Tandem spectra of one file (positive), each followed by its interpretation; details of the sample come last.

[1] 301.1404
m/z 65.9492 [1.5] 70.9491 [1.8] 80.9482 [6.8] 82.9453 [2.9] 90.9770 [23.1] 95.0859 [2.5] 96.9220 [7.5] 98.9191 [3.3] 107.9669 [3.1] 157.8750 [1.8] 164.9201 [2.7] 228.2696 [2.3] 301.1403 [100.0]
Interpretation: Ion formula probably C16H22NaO4+. A better scan would help confirm this. RT = 5.7 min

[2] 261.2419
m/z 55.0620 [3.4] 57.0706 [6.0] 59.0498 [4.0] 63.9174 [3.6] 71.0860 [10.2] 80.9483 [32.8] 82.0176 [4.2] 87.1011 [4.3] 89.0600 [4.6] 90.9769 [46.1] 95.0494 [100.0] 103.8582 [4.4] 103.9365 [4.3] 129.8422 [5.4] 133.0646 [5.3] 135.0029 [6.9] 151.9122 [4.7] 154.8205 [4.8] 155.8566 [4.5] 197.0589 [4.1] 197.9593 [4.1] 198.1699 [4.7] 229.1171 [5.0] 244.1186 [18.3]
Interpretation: Ion formula probably C15H33O3+. A better scan would help confirm this. RT = 5.7 min

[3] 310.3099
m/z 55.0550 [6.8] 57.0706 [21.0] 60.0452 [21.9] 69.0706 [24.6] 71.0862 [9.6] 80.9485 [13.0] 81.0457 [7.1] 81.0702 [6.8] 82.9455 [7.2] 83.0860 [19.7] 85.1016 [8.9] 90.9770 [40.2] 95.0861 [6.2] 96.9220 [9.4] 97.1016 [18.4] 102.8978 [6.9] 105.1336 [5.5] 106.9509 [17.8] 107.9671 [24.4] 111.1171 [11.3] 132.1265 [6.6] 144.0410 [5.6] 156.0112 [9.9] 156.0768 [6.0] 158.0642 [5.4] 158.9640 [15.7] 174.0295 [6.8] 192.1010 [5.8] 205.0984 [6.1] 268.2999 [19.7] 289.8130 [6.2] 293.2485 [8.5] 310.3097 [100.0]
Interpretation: Ion C20H40NO+, likely [M+H]+ of C20H39NO; structure open. RT = 5.7 min

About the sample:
Source: Homo sapiens
Mass spectrometer: Q Exactive
Material: blood plasma
Title: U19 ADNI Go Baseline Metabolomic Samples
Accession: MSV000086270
